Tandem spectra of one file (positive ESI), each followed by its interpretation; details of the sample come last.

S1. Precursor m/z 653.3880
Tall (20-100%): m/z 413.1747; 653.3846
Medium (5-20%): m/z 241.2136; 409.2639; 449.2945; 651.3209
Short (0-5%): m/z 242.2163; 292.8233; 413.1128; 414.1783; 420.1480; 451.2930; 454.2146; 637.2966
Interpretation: Ion C33H58NaO11+, likely [M+Na]+ of C33H58O11; structure open. A better scan would help confirm this. Estimated probability 0.85. tR 10.0 min.
Fragment ions: m/z 241.2136 C15H29O2+; m/z 413.1747 C18H30NaO9+; m/z 451.2930 C22H43O9+; m/z 653.3846 C33H58NaO11+ precursor

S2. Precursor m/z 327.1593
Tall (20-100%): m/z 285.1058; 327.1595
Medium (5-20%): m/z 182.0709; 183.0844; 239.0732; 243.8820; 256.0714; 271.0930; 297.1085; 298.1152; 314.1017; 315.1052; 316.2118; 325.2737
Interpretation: Tentative composition C20H23O4+. Much of the strong signal is not assigned to this ion. tR 9.6 min.

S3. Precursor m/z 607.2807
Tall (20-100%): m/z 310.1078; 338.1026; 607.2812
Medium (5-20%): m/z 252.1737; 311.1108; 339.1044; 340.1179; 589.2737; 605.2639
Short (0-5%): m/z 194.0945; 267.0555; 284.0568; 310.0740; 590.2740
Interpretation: Tentative composition C37H39N2O6+. Estimated probability 0.74. tR 9.8 min.
Fragment ions: m/z 194.0945 C14H12N+; m/z 252.1737 C18H22N+; m/z 310.1078 C18H16NO4+; m/z 338.1026 C19H16NO5+; m/z 340.1179 C19H18NO5+; m/z 589.2737 C37H37N2O5+ loss of H2O; m/z 607.2812 C37H39N2O6+ precursor

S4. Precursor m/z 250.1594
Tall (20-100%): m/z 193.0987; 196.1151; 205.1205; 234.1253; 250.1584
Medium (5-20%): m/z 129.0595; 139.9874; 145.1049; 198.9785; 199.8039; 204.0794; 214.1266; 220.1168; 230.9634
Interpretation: Tentative composition C18H20N+. A better scan would help confirm this. Much of the strong signal is not assigned to this ion. tR 9.7 min.

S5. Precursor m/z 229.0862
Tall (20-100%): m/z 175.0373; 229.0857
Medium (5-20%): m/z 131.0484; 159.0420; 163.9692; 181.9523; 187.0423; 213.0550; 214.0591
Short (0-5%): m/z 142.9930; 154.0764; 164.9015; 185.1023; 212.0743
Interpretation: Ion C14H13O3+, likely [M+H]+ of C14H12O3; structure open. tR 9.9 min.

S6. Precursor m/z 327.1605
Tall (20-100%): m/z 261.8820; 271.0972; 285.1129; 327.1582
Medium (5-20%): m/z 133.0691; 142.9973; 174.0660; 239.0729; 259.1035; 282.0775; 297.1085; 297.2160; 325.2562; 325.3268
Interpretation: Tentative composition C20H23O4+. tR 10.2 min.

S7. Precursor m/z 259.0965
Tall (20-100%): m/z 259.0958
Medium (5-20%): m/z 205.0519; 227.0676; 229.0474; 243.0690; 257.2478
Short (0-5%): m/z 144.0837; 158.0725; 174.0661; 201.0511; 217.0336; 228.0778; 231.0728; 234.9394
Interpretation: Ion formula C15H15O4+; adduct and structure open. tR 10.1 min.

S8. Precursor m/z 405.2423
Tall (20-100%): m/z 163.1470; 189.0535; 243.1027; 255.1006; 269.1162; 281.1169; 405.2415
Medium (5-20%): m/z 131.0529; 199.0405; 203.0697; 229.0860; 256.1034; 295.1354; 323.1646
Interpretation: Candidate ion formulas, none certain: C19H37N2O5S+ (score 0.16, explains 93%). tR 10.0 min.

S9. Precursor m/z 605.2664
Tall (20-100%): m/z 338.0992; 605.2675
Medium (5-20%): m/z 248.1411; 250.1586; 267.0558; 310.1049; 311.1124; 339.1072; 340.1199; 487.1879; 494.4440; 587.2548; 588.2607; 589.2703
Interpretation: Losses from the precursor: H2O to 587.2548. Candidate ion formulas, none certain: C37H37N2O6+ (score 0.31, explains 85%); C34H41N2O6S+ (score 0.11, explains 89%). tR 9.6 min.

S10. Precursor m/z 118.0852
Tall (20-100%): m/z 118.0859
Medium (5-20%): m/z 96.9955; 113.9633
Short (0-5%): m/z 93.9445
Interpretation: Ion formula C5H12NO2+; adduct and structure open. A better scan would help confirm this. tR 9.6 min.

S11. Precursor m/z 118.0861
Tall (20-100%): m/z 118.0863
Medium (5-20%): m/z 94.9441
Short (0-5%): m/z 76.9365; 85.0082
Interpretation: Tentative composition C5H12NO2+. tR 10.2 min.

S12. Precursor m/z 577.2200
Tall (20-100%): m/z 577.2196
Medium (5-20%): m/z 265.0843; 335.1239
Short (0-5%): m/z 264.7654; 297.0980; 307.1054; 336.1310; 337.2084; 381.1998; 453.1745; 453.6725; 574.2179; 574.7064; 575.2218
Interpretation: Ion C34H34NaO7+, likely [M+Na]+ of C34H34O7; structure open. Class: Coumarins and derivatives. A better scan would help confirm this. Estimated probability 0.92. tR 9.6 min.
Candidates for C34H34O7 [M+Na]+, with the chance of each: C=CC(C)(C)c1c2c3c(c4ccc(=O)oc14)OC(C)(C=Cc1c(OC)ccc4ccc(=O)oc14)CC3CC(C)(C)O2: 0.11; C=CC(C)(C)c1c2c3c(c4ccc(=O)oc14)OC(C)(C=Cc1cc4ccc(=O)oc4cc1OC)CC3CC(C)(C)O2 (in silico): 0.06; other: 0.83
Fragment ions: m/z 297.0980 C14H17O7+; m/z 335.1239 C19H20NaO4+; m/z 577.2196 C34H34NaO7+ precursor

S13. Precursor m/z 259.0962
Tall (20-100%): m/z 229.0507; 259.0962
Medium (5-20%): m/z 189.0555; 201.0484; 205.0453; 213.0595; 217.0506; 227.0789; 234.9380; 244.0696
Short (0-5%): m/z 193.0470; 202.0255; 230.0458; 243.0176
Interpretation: Ion formula C15H15O4+; adduct and structure open. tR 10.0 min.

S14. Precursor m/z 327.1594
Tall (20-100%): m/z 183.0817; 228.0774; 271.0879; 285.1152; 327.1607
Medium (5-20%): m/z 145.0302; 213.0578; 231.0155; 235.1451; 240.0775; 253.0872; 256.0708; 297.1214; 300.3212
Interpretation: Ion formula C20H23O4+; adduct and structure open. tR 10.2 min.

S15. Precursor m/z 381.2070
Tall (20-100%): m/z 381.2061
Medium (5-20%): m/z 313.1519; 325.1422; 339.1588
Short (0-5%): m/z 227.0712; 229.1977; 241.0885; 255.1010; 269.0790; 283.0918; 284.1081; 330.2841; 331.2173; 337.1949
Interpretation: Tentative composition C24H29O4+. tR 10.2 min.

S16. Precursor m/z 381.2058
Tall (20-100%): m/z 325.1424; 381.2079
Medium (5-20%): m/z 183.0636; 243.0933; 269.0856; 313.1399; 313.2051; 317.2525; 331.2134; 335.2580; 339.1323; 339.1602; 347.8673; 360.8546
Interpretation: Ion C24H29O4+, likely [M+H]+ of C24H28O4; structure open. Estimated probability 0.84. tR 10.1 min.
Candidates for C24H28O4 [M+H]+, with the chance of each: Clausarin, C=CC(C)(C)c1cc2c(O)c3c(c(C(C)(C)C=C)c2oc1=O)OC(C)(C)C=C3: 0.31; CC(C)=CCc1cc2c(O)c3c(c(CC=C(C)C)c2oc1=O)OC(C)(C)C=C3: 0.05; Gancaonin U, CC(C)=CCc1c(O)c(CC=C(C)C)c2c(c1O)-c1cc(O)c(O)cc1CC2: 0.04; other: 0.60
Fragment ions: m/z 183.0636 C9H11O4+; m/z 313.1399 C19H21O4+ loss of C5H8; m/z 325.1424 C20H21O4+ loss of C4H8; m/z 339.1602 C21H23O4+ loss of C3H6; m/z 381.2079 C24H29O4+ precursor

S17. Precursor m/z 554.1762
Tall (20-100%): m/z 223.0648; 225.0444; 285.0118; 297.0804; 299.0627; 355.0734; 371.1023; 372.1086; 373.0999
Medium (5-20%): m/z 207.0348; 226.0446; 281.0500; 283.0328; 359.0251
Interpretation: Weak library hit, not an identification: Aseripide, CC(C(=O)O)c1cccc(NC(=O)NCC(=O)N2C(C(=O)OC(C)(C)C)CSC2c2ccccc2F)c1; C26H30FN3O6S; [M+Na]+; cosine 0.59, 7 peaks. tR 10.2 min.

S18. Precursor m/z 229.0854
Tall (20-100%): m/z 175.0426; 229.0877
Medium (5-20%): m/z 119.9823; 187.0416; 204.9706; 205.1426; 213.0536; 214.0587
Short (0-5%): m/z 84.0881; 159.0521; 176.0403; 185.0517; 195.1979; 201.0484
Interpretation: Tentative composition C14H13O3+. tR 10.0 min.

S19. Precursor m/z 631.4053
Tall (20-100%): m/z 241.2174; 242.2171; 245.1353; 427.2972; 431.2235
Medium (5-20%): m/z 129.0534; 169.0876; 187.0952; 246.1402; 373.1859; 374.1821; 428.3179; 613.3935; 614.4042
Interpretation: Ion C33H59O11+, likely [M+H]+ of C33H58O11; structure open. Another ion of the same compound would help confirm this. Estimated probability 0.85. tR 10.0 min.
Fragment ions: m/z 129.0534 C6H9O3+; m/z 187.0952 C9H15O4+; m/z 241.2174 C15H29O2+; m/z 373.1859 C18H29O8+; m/z 431.2235 C21H35O9+; m/z 613.3935 C33H57O10+ loss of H2O

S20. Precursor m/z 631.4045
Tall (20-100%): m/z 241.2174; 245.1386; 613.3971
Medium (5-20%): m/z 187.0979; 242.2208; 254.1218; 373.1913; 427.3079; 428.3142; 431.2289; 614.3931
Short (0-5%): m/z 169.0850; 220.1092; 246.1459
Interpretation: Ion C33H59O11+, likely [M+H]+ of C33H58O11; structure open. Another ion of the same compound would help confirm this. Estimated probability 0.85. tR 10.0 min.
Fragment ions: m/z 169.0850 C9H13O3+; m/z 241.2174 C15H29O2+; m/z 245.1386 C12H21O5+; m/z 427.3079 C24H43O6+; m/z 431.2289 C21H35O9+; m/z 613.3971 C33H57O10+ loss of H2O

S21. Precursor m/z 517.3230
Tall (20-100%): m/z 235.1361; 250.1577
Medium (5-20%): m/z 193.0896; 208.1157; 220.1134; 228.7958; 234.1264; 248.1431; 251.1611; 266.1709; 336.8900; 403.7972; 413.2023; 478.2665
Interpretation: Ion C36H41N2O+, likely [M+H]+ of C36H40N2O; structure open. A better scan would help confirm this. Estimated probability 0.72. tR 10.2 min.
Fragment ions: m/z 220.1134 C16H14N+; m/z 234.1264 C17H16N+; m/z 248.1431 C18H18N+; m/z 250.1577 C18H20N+

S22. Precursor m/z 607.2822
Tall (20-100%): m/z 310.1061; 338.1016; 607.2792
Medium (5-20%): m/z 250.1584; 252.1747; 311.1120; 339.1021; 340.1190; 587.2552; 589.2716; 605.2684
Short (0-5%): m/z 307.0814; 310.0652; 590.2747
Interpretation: Tentative composition C37H39N2O6+. Estimated probability 0.74. tR 9.8 min.
Fragment ions: m/z 250.1584 C18H20N+; m/z 252.1747 C18H22N+; m/z 310.1061 C18H16NO4+; m/z 338.1016 C19H16NO5+; m/z 340.1190 C19H18NO5+; m/z 589.2716 C37H37N2O5+ loss of H2O; m/z 607.2792 C37H39N2O6+ precursor

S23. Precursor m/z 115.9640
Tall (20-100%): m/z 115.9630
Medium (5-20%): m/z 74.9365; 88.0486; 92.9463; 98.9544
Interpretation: Reads as inorganic or metal-containing ion. A better scan would help confirm this. Estimated probability 0.78. tR 10.1 min.

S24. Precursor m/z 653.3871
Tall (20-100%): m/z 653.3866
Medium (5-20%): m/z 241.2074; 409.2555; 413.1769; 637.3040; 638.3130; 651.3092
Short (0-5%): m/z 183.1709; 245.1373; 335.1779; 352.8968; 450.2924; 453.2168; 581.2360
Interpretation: Ion formula C33H58NaO11+; adduct and structure open. A better scan would help confirm this. tR 10.0 min.

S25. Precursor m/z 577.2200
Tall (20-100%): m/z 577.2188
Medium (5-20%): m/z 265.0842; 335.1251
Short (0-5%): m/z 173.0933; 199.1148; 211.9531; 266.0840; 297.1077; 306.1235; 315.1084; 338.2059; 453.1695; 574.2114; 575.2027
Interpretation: Ion C34H34NaO7+, likely [M+Na]+ of C34H34O7; structure open. Class: Coumarins and derivatives. A better scan would help confirm this. Estimated probability 0.92. tR 9.6 min.
Candidates for C34H34O7 [M+Na]+, with the chance of each: C=CC(C)(C)c1c2c3c(c4ccc(=O)oc14)OC(C)(C=Cc1c(OC)ccc4ccc(=O)oc14)CC3CC(C)(C)O2: 0.11; C=CC(C)(C)c1c2c3c(c4ccc(=O)oc14)OC(C)(C=Cc1cc4ccc(=O)oc4cc1OC)CC3CC(C)(C)O2 (in silico): 0.06; other: 0.83
Fragment ions: m/z 173.0933 C10H14NaO+; m/z 297.1077 C16H18NaO4+; m/z 577.2188 C34H34NaO7+ precursor

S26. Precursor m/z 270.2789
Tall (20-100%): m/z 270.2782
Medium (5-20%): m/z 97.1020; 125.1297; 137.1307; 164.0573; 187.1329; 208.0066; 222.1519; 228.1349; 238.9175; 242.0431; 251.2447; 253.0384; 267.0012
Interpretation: Tentative composition C17H36NO+. tR 10.1 min.

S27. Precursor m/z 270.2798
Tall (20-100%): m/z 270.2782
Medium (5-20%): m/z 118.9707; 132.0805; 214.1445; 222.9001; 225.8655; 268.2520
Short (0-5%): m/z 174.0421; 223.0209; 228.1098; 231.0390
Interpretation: Tentative composition C17H36NO+. A better scan would help confirm this. tR 10.1 min.

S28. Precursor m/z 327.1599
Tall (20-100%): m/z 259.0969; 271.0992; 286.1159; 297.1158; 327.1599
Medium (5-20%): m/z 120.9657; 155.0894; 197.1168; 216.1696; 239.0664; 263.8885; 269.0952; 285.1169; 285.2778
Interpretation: Tentative composition C20H23O4+. Much of the strong signal is not assigned to this ion. tR 10.2 min.

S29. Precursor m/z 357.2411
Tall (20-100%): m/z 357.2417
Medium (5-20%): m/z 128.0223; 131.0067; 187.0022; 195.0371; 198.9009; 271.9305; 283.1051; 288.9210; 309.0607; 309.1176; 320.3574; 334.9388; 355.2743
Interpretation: Ion formula C21H34NaO3+; adduct and structure open. Another ion of the same compound would help confirm this. Much of the strong signal is not assigned to this ion. tR 9.8 min.

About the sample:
Organism: Citrus sinensis
Acquired on: maXis 4G
Preparation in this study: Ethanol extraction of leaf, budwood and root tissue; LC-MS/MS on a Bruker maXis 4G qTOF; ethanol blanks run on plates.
Sample metadata: genotype: rootstock Swingle; strain: Hamlin scion; disease rating: 1; health: Survivor; material: Roots; setting: orchard grove; extract: ethanol
Study: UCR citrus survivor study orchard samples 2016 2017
